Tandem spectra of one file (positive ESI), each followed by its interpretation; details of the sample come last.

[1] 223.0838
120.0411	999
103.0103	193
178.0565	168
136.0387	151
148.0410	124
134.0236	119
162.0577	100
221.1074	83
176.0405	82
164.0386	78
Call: Candidate ion formulas, none certain: C9H11N4O3+, score 0.63. If right, neutral C9H10N4O3, [M+H]+. If C9H11N4O3+: fragment formulas: 136.0387 C7H6NO2+, 134.0236 C7H4NO2+. RT = 41 s

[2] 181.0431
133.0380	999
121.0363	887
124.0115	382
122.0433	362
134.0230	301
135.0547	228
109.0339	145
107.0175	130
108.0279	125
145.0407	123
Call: Mass differences fit CH4S to 133.0380. RT = 69 s

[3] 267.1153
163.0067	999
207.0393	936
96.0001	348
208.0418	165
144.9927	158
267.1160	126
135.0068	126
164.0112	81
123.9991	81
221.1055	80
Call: Likely calcium adduct ion: CaC10H19N4O2+. RT = 99 s

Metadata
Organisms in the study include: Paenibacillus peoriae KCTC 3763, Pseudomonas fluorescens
Acquired on: impact HD
Run details: time: day 0; extract: 50% methanol in water; material: ground coffee culture extract
Data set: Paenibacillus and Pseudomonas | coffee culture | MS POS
